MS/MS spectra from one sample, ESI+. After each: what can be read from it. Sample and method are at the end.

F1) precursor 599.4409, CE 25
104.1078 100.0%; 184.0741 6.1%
Best ion formula, uncertain: C29H64N2O8P+. Retention 124 s.
Peak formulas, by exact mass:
- 184.0741: C5H15NO4P+
- 104.1078: C5H14NO+
Candidates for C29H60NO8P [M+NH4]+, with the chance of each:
- 17% CCCCCCCCCCCCCCCCOCC(COP(=O)([O-])OCC[N+](C)(C)C)OCCCCC(=O)O
- 7% CCCCCCCCCCCCCCCCC(O)C(COP(=O)([O-])OCC[N+](C)(C)C)OCCCCC(=O)O
- 3% CCCCCCCCCCCCCCCCCCCCC(=O)OCC(COP(=O)([O-])OCC[N+](C)(C)C)OO (in silico)
- 73% something else

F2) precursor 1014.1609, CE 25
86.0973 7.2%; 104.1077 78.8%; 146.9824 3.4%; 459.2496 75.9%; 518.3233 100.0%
Fragments with one fitting formula: 104.1077 C5H14NO+, 86.0973 C5H12N+. Retention 125 s.

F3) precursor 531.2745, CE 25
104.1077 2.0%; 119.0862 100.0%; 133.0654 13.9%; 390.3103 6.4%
Fragments with one fitting formula: 119.0862 C9H11+. Retention 126 s.

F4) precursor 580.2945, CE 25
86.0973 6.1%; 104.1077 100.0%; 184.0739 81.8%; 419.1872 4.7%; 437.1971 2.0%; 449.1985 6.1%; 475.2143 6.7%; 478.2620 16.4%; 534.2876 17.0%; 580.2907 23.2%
Fragments with one fitting formula: 104.1077 C5H14NO+, 86.0973 C5H12N+. Formula candidates: C33H42NO8+ (score 0.22, explains 89%). Retention 126 s.

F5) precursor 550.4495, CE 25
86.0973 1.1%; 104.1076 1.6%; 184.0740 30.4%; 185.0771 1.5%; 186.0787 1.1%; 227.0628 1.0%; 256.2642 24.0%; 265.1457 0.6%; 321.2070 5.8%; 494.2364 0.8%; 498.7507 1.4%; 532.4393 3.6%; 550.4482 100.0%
Neutral losses: H2O to 532.4393. Fragments with one fitting formula: 104.1076 C5H14NO+. Retention 127 s.

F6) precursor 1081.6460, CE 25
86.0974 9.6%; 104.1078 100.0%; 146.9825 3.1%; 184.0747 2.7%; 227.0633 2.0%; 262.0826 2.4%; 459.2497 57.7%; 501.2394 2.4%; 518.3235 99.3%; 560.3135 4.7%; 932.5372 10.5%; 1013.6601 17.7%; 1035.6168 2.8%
Fragments with one fitting formula: 104.1078 C5H14NO+, 86.0974 C5H12N+. Retention 127 s.

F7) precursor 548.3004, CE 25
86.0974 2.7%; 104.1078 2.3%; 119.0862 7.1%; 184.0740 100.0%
Best ion formula, uncertain: C24H48NNaO9P+. Another ion of the same compound would help confirm this. The spectrum may be mixed. Retention 127 s.
Peak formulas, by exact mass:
- 119.0862: C9H11+

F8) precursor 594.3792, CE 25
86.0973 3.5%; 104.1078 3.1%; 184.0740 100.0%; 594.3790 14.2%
A weak lead: PC 21:1;O, C29H56NO9P, [M+H]+. Retention 128 s.
Peak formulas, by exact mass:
- 594.3790: C29H57NO9P+ precursor
- 184.0740: C5H15NO4P+

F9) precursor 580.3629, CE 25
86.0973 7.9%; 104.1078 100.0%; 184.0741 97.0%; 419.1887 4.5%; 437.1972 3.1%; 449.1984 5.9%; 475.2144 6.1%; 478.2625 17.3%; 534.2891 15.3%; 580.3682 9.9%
Ion C28H55NO9P+, likely [M+H]+ of C28H54NO9P; structure open. Likely class: Glycerophospholipids. This scan alone may not settle the call. The spectrum may be mixed. Retention 129 s.
Peak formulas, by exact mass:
- 580.3682: C28H55NO9P+ precursor
- 184.0741: C5H15NO4P+
- 104.1078: C5H14NO+
- 86.0973: C5H12N+

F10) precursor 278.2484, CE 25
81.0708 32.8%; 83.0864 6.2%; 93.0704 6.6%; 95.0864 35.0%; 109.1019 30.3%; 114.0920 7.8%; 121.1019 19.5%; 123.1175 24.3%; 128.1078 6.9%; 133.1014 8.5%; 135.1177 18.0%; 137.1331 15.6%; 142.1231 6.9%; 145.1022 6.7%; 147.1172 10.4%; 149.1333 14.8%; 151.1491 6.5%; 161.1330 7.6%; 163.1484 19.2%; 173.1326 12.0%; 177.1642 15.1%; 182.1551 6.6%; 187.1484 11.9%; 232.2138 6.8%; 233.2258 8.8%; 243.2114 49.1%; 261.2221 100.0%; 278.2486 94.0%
Ion formula C18H32NO+; adduct and structure open. Retention 129 s.
Peak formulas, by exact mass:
- 278.2486: C18H32NO+ precursor
- 182.1551: C11H20NO+ (C7H12 lost)
- 177.1642: C13H21+ (C5H11NO lost)
- 161.1330: C12H17+ (C6H15NO lost)
- 151.1491: C11H19+ (C7H13NO lost)
- 149.1333: C11H17+ (C7H15NO lost)
- 147.1172: C11H15+ (C7H17NO lost)
- 145.1022: C11H13+ (C7H19NO lost)
- 142.1231: C8H16NO+ (C10H16 lost)
- 137.1331: C10H17+ (C8H15NO lost)
- 135.1177: C10H15+ (C8H17NO lost)
- 133.1014: C10H13+ (C8H19NO lost)
- 128.1078: C7H14NO+ (C11H18 lost)
- 123.1175: C9H15+ (C9H17NO lost)
- 121.1019: C9H13+ (C9H19NO lost)
- 114.0920: C6H12NO+ (C12H20 lost)
- 109.1019: C8H13+ (C10H19NO lost)
- 95.0864: C7H11+ (C11H21NO lost)
- 93.0704: C7H9+ (C11H23NO lost)
- 83.0864: C6H11+ (C12H21NO lost)
- 81.0708: C6H9+ (C12H23NO lost)

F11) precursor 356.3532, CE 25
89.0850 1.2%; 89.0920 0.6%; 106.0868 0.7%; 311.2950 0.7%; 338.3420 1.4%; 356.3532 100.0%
Ion formula C22H46NO2+; adduct and structure open. This scan alone may not settle the call. Retention 129 s.

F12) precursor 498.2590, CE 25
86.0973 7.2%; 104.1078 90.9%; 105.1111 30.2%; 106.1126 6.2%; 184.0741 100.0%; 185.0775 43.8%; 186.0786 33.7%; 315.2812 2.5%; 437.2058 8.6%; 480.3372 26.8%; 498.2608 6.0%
Fragments with one fitting formula: 104.1078 C5H14NO+, 86.0973 C5H12N+. The spectrum may be mixed. Retention 130 s.

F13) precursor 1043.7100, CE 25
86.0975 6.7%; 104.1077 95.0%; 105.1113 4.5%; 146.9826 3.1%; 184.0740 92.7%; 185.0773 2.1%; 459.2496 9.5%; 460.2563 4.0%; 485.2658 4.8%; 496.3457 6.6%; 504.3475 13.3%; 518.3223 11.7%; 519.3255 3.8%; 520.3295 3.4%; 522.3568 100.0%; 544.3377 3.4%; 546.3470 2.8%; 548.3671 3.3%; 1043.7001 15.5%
Ion formula C52H105N2O14P2+; adduct and structure open. Likely class: Glycerophospholipids. Retention 130 s.
Peak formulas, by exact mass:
- 1043.7001: C52H105N2O14P2+ precursor
- 504.3475: C26H51NO6P+
- 184.0740: C5H15NO4P+
- 104.1077: C5H14NO+
- 86.0975: C5H12N+

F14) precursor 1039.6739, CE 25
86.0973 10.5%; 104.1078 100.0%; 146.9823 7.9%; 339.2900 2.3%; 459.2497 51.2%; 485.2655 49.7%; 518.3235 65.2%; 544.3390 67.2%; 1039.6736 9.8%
Likely the lipid LPC 18:2 (C26H50NO7P, [2M+H]+). Another ion of the same compound would help confirm this. Retention 130 s.
Peak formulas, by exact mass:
- 1039.6736: C52H101N2O14P2+ precursor
- 104.1078: C5H14NO+
- 86.0973: C5H12N+

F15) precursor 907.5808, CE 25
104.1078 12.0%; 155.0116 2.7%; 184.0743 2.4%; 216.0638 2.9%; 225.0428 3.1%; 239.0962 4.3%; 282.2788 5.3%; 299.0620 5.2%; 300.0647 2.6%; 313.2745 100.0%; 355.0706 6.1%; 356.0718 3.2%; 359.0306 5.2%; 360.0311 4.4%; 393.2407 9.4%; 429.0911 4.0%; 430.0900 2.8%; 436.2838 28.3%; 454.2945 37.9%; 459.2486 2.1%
Ion formula C42H89N2O14P2+; adduct and structure open. Retention 131 s.

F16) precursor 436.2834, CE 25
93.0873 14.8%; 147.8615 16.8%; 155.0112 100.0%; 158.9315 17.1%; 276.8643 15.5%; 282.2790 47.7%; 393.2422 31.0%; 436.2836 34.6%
Best ion formula, uncertain: C21H43NO6P+. Retention 131 s.
Peak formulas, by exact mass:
- 436.2836: C21H43NO6P+ precursor
- 393.2422: C19H38O6P+ (C2H5N lost)
- 155.0112: C3H8O5P+

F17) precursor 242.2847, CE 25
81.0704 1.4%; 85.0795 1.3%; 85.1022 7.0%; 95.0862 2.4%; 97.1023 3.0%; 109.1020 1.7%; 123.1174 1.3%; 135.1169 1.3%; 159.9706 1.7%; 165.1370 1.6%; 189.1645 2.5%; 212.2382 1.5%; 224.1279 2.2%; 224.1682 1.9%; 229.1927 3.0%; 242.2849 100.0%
Ion formula C16H36N+; adduct and structure open. Retention 132 s.

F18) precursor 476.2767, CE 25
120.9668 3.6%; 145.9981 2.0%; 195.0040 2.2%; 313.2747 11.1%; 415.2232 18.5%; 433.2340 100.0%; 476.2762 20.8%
A weak lead: LPE 16:0, C21H44NO7P, [M+Na]+. Retention 133 s.

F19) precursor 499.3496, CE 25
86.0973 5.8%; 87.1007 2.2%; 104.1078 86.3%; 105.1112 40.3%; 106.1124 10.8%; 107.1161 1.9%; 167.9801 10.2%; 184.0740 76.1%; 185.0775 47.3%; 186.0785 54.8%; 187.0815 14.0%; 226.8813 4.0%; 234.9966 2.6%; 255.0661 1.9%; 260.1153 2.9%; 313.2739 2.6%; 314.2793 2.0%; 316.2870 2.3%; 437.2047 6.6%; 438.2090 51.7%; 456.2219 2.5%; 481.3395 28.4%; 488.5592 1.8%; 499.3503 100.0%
Neutral losses: H2O to 481.3395. Fragments with one fitting formula: 104.1078 C5H14NO+, 86.0973 C5H12N+. Retention 133 s.

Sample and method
Mass spectrometer: Thermo Q Exactive Plus Orbitrap
Study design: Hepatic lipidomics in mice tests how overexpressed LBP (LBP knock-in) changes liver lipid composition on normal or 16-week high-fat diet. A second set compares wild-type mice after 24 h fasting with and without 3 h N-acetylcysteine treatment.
Method: positive mode, reversed phase C18
Run type: pooled QC
This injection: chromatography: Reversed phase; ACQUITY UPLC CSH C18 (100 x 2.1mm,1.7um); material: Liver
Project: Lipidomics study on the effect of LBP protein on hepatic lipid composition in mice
